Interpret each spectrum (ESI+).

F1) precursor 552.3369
mass=535.316, height=7.5; mass=209.116, height=14.1 C12H17O3+ (*CCOCCOCCOc1ccccc1); mass=177.112, height=11.9 C8H17O4+ (*CCOCCOCCOCCO); mass=166.094, height=7.3; mass=165.090, height=66.1 C10H13O2+ (*CCOCCOc1ccccc1);
mass=147.081, height=11.9; mass=133.086, height=37.1 C6H13O3+ (*CCOCCOCCO); mass=122.068, height=8.7; mass=121.064, height=100.0 C8H9O+ (*CCOc1ccccc1); mass=89.059, height=22.2 C4H9O2+ (*CCOCCO)
ID: [M+NH4]+ of C26H46O11, probably OCCOCCOCCOCCOCCOCCOCCOCCOCCOCCOc1ccccc1. Retention time: 4.5 min.
Structure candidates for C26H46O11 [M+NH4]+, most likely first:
  OCCOCCOCCOCCOCCOCCOCCOCCOCCOCCOc1ccccc1 72%
  not listed 28%

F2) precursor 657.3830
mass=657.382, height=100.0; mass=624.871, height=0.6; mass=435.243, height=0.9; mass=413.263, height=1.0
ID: Tentative composition C32H58NaO12+. Another ion of the same compound would help confirm this. Retention time: 5.6 min.

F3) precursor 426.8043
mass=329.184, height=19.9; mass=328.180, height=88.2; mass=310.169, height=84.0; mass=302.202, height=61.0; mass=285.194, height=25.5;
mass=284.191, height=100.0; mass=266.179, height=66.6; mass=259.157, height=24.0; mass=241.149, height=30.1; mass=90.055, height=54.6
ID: Small ions: 90.055 C3H8NO2+. No confident formula. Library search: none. Retention time: 6.3 min.

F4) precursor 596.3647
mass=209.118, height=17.4; mass=177.111, height=14.6 C8H17O4+ (*CCOCCOCCOCCO); mass=166.093, height=6.7; mass=165.090, height=72.7 C10H13O2+ (*CCOCCOc1ccccc1); mass=147.080, height=13.7 C10H11O+;
mass=133.086, height=36.3 C6H13O3+ (*CCOCCOCCO); mass=122.067, height=12.8; mass=121.064, height=100.0 C8H9O+ (*CCOc1ccccc1); mass=93.069, height=7.0 C7H9+; mass=89.060, height=20.5 C4H9O2+ (*CCOCCO)
ID: [M+NH4]+ of C28H50O12, probably OCCOCCOCCOCCOCCOCCOCCOCCOCCOCCOCCOc1ccccc1. Retention time: 4.5 min.
Structure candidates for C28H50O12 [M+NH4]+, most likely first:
  OCCOCCOCCOCCOCCOCCOCCOCCOCCOCCOCCOc1ccccc1 71%
  not listed 29%

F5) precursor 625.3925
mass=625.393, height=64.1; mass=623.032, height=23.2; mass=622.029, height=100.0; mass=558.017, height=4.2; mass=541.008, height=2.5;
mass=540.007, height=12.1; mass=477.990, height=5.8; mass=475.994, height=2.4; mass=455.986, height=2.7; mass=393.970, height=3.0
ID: The ion is C32H58NaO10+. Another ion of the same compound would help confirm this. Some main peaks are unassigned, so the spectrum may be mixed. Retention time: 6.9 min.

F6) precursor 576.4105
mass=559.385, height=40.8; mass=447.258, height=36.8 C22H39O9+; mass=277.215, height=100.0 C18H29O2+; mass=233.189, height=67.9 C16H25O+; mass=209.117, height=29.2 C12H17O3+;
mass=177.112, height=47.5 C8H17O4+; mass=165.090, height=64.3 C10H13O2+; mass=133.085, height=98.0 C6H13O3+; mass=121.064, height=41.5 C8H9O+; mass=89.059, height=58.6 C4H9O2+
ID: [M+NH4]+ of C30H54O9; best candidate, uncertain: Anapoe-X-114, CC(C)(C)CC(C)(C)c1ccc(OCCOCCOCCOCCOCCOCCOCCOCCO)cc1. Retention time: 6.7 min.
Structure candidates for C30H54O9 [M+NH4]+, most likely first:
  Anapoe-X-114, CC(C)(C)CC(C)(C)c1ccc(OCCOCCOCCOCCOCCOCCOCCOCCO)cc1 59%
  not listed 41%

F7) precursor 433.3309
mass=433.330, height=7.4 precursor; mass=415.319, height=16.2 C27H43O3+ (H2O lost); mass=274.223, height=14.6; mass=273.221, height=91.7 C19H29O+; mass=256.215, height=34.7;
mass=255.211, height=100.0 C19H27+; mass=173.131, height=13.0 C13H17+; mass=159.113, height=7.5; mass=147.117, height=21.0 C11H15+; mass=145.100, height=8.1 C11H13+
ID: [M+H]+ of C27H44O4; a weak lead is Barbourgenin, CC1C2C(CC3C4CCC5CC(O)CCC5(C)C4CCC32C)OC12CCC(CO)CO2 or something close to it. Retention time: 6.9 min.

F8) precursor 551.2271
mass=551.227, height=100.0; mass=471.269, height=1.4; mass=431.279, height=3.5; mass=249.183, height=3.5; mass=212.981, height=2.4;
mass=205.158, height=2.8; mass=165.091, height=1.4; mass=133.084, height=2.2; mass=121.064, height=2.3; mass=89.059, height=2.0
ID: Mass differences fit SO3 to 471.269. Small ions: 121.064 C8H9O+, 89.059 C4H9O2+. Often a marker: 89.059 (polyethylene glycol unit); isomers are possible. No confident formula. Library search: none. Retention time: 6.1 min.

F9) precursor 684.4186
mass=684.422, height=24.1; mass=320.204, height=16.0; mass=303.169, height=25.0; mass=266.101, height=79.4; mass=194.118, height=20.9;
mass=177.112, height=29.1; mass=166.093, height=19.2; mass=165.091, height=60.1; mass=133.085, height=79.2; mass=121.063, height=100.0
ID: The ion is C32H62NO14+. A better scan would help confirm this. Retention time: 4.6 min.

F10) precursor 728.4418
mass=728.439, height=15.6 precursor; mass=209.116, height=36.2 C12H17O3+; mass=177.110, height=31.5; mass=165.089, height=47.8; mass=147.081, height=10.6;
mass=134.089, height=9.0; mass=133.086, height=45.2 C6H13O3+; mass=122.069, height=11.0; mass=121.064, height=100.0 C8H9O+; mass=89.060, height=32.6 C4H9O2+
ID: [M+NH4]+ of C34H62O15; best candidate, uncertain: OCCOCCOCCOCCOCCOCCOCCOCCOCCOCCOCCOCCOCCOCCOc1ccccc1. Retention time: 4.7 min.
Structure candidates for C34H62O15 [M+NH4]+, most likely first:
  OCCOCCOCCOCCOCCOCCOCCOCCOCCOCCOCCOCCOCCOCCOc1ccccc1 62%
  not listed 38%

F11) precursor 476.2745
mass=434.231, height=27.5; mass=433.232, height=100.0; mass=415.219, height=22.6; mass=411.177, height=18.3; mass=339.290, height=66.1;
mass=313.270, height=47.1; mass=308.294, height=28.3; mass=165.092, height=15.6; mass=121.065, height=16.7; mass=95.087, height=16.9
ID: Tentative composition C21H44NNaO7P+. A better scan would help confirm this. Retention time: 6.4 min.

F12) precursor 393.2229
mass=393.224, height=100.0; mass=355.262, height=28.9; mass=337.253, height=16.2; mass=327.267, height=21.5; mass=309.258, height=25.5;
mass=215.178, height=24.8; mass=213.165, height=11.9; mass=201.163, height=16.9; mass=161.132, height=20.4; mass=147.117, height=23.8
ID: Small ions: 161.132 C12H17+, 147.117 C11H15+. No confident formula. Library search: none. Retention time: 5.4 min.

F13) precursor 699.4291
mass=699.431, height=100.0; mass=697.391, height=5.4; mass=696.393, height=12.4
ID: The ion is C35H64NaO12+. Another ion of the same compound would help confirm this. Retention time: 6.4 min.

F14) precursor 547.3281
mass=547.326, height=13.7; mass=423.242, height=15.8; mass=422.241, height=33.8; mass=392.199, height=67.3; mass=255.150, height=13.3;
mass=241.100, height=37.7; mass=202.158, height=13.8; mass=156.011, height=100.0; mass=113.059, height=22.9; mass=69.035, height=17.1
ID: Tentative composition C32H43N4O4+. A better scan would help confirm this. Retention time: 5.1 min.

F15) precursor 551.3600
mass=551.359, height=64.8 precursor; mass=549.327, height=3.1; mass=428.277, height=6.9; mass=427.276, height=30.5; mass=426.275, height=100.0 C25H36N3O3+;
mass=424.257, height=3.3; mass=302.192, height=8.9; mass=301.191, height=53.2 C18H25N2O2+; mass=300.184, height=11.9; mass=299.172, height=3.0
ID: Tentative composition C32H47N4O4+. Retention time: 4.6 min.

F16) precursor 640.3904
mass=209.116, height=12.7 C12H17O3+ (*CCOCCOCCOc1ccccc1); mass=177.111, height=16.2 C8H17O4+ (*CCOCCOCCOCCO); mass=165.090, height=47.4 C10H13O2+ (*CCOCCOc1ccccc1); mass=147.080, height=11.7 C10H11O+; mass=133.085, height=43.6 C6H13O3+ (*CCOCCOCCO);
mass=122.067, height=11.7; mass=121.064, height=100.0 C8H9O+ (*CCOc1ccccc1); mass=120.079, height=7.5; mass=93.069, height=6.6 C7H9+; mass=89.059, height=16.9 C4H9O2+ (*CCOCCO)
ID: [M+NH4]+ of C30H54O13, probably OCCOCCOCCOCCOCCOCCOCCOCCOCCOCCOCCOCCOc1ccccc1. Retention time: 4.6 min.
Structure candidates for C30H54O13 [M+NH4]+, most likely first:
  OCCOCCOCCOCCOCCOCCOCCOCCOCCOCCOCCOCCOc1ccccc1 73%
  not listed 27%

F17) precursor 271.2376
mass=271.237, height=100.0 precursor; mass=253.229, height=8.7; mass=200.199, height=2.6 C12H26NO+ (C3H5NO lost); mass=182.188, height=6.5; mass=125.099, height=2.2;
mass=95.087, height=3.0; mass=90.054, height=21.3 C3H8NO2+; mass=84.079, height=3.1
ID: Tentative composition C15H31N2O2+. A better scan would help confirm this. Retention time: 4.9 min.

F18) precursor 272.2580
mass=272.258, height=22.8 precursor; mass=270.311, height=3.6; mass=256.264, height=10.6; mass=255.250, height=22.1; mass=254.247, height=100.0 C16H32NO+ (H2O lost);
mass=100.074, height=22.4; mass=86.061, height=8.7 C4H8NO+; mass=84.959, height=4.2
ID: Tentative composition C16H34NO2+. A better scan would help confirm this. Retention time: 5.3 min.

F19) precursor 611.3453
mass=611.336, height=4.8 precursor; mass=294.188, height=17.9; mass=293.184, height=77.1 C16H25N2O3+; mass=275.175, height=32.5 C16H23N2O2+; mass=233.164, height=5.4 C14H21N2O+;
mass=169.105, height=8.9; mass=168.101, height=100.0 C9H14NO2+; mass=166.085, height=6.3 C9H12NO2+; mass=151.093, height=6.7; mass=150.090, height=32.3 C9H12NO+
ID: C33H47N4O7+; most likely C33H46N4O7 as [M+H]+. No structure assigned. A better scan would help confirm this. Retention time: 4.7 min.

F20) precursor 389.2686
mass=353.247, height=24.5 C24H33O2+ (2 H2O lost); mass=341.131, height=25.3; mass=325.252, height=68.9 C23H33O+ (CH2O2 + H2O lost); mass=307.240, height=22.0 C23H31+ (CH6O4 lost); mass=199.148, height=17.7 C15H19+;
mass=172.943, height=26.1; mass=154.931, height=50.5; mass=147.116, height=54.8 C11H15+; mass=145.100, height=29.9 C11H13+; mass=136.921, height=100.0
ID: Tentative composition C24H37O4+. Class: Steroids and steroid derivatives. Retention time: 5.7 min.

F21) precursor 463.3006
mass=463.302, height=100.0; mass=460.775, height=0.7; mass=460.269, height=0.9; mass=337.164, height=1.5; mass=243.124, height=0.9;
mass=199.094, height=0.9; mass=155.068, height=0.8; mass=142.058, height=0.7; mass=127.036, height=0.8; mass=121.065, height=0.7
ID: Tentative composition C25H44NaO6+. A better scan would help confirm this. Retention time: 6.9 min.

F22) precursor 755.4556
mass=755.456, height=100.0 precursor; mass=752.513, height=0.9; mass=459.245, height=0.6; mass=345.241, height=0.5 C22H33O3+; mass=277.215, height=0.6 C18H29O2+;
mass=87.044, height=0.6 C4H7O2+
ID: C38H68NaO13+; most likely C38H68O13 as [M+Na]+. No structure assigned. Another ion of the same compound would help confirm this. Retention time: 7.1 min.

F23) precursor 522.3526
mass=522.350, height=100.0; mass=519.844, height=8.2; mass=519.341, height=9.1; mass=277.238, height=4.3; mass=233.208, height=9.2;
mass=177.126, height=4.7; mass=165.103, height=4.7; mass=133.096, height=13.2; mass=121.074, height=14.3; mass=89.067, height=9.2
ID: No confident formula. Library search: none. Retention time: 6.5 min.

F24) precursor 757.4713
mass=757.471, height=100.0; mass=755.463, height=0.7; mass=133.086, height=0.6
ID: Tentative composition C38H70NaO13+. Another ion of the same compound would help confirm this. Retention time: 6.8 min.

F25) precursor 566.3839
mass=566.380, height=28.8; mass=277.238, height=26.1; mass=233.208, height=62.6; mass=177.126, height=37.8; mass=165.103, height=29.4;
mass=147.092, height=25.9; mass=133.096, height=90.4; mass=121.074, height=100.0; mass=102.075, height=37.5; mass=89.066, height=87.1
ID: No confident formula. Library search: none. Retention time: 6.6 min.

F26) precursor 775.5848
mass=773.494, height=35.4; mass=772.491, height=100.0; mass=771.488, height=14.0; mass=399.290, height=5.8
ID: The ion is C48H80NaO6+. A better scan would help confirm this. Some main peaks are unassigned, so the spectrum may be mixed. Retention time: 6.9 min.

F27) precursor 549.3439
mass=549.343, height=31.5 precursor; mass=426.270, height=6.4; mass=425.267, height=19.6 C27H37O4+; mass=424.259, height=11.3; mass=302.188, height=2.6;
mass=301.186, height=19.8; mass=300.183, height=100.0 C18H24N2O2+•; mass=299.175, height=48.2 C18H23N2O2+
ID: C32H45N4O4+; most likely C32H44N4O4 as [M+H]+. No structure assigned. A better scan would help confirm this. Retention time: 4.5 min.

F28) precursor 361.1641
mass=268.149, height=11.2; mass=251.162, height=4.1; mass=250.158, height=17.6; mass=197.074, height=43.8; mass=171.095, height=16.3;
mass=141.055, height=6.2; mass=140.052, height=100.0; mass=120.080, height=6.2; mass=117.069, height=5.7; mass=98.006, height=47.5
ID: Small ions: 120.080 C8H10N+, 117.069 C9H9+. No confident formula. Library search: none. Retention time: 6.0 min.

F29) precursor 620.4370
mass=603.410, height=34.2 C32H59O10+ (NH3 lost); mass=540.006, height=65.6; mass=277.216, height=76.3 C18H29O2+; mass=233.189, height=27.4 C16H25O+; mass=177.112, height=46.7;
mass=165.090, height=49.0 C10H13O2+; mass=149.095, height=27.9 C10H13O+; mass=133.085, height=100.0 C6H13O3+; mass=121.064, height=36.4 C8H9O+; mass=89.059, height=50.4 C4H9O2+
ID: [M+NH4]+ of C32H58O10; best candidate, uncertain: Igepal CA, CC(C)(C)CC(C)(C)c1ccc(OCCOCCOCCOCCOCCOCCOCCOCCOCCO)cc1. Retention time: 6.7 min.
Structure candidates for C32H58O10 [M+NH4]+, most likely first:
  Igepal CA, CC(C)(C)CC(C)(C)c1ccc(OCCOCCOCCOCCOCCOCCOCCOCCOCCO)cc1 51%
  CCCCCCCCc1ccc(OCCOCCOCCOCCOCCOCCOCCOCCOCCO)cc1 13%
  CC(C)CCCCCc1ccc(OCCOCCOCCOCCOCCOCCOCCOCCOCCO)cc1 4%
  not listed 32%

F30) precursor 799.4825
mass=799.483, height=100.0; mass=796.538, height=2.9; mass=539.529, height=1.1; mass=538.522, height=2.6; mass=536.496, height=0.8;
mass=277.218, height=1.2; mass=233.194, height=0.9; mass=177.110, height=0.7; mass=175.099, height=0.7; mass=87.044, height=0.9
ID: Tentative composition C40H72NaO14+. Another ion of the same compound would help confirm this. Retention time: 7.1 min.

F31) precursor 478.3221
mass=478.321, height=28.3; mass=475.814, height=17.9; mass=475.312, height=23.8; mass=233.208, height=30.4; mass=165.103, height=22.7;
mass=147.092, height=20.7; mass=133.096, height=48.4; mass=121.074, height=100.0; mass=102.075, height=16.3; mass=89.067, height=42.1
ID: Small ions: 147.092 C9H11N2+, 133.096 C5H13N2O2+. No confident formula. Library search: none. Retention time: 6.6 min.

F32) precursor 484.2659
mass=406.264, height=25.0; mass=405.261, height=100.0; mass=312.251, height=6.6 C18H34NO3+; mass=300.260, height=13.2; mass=299.257, height=66.0 C18H35O3+;
mass=225.222, height=5.0; mass=173.021, height=5.7 C3H10O6P+; mass=155.011, height=16.4 C3H8O5P+; mass=98.984, height=5.6 H4O4P+; mass=88.038, height=4.6 C3H6NO2+
ID: Probably LPS 15:0, C21H42NO9P, as [M+H]+. Retention time: 6.0 min.

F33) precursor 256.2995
mass=256.299, height=100.0 precursor; mass=229.050, height=7.0; mass=205.048, height=2.5; mass=186.222, height=5.1 C12H28N+ (C5H10 lost); mass=145.177, height=7.8;
mass=144.174, height=42.8 C9H22N+; mass=71.084, height=2.7
ID: The ion is C17H38N+. A better scan would help confirm this. Retention time: 5.7 min.

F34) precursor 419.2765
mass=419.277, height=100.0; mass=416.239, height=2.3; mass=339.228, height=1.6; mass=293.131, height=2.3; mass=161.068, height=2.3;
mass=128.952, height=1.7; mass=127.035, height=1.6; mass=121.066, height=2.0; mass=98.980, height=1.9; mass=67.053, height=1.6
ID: Tentative composition C23H40NaO5+. A better scan would help confirm this. Retention time: 6.9 min.

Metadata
Species: Homo sapiens
Mass spectrometer: maXis
Preparation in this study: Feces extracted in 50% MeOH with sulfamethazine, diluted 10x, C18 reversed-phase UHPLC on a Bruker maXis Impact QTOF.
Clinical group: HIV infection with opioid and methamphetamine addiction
Extract: 50% methanol
Material: feces
Treatment: no buffer
Method: C18 RP-UHPLC, Bruker maXis Impact
Data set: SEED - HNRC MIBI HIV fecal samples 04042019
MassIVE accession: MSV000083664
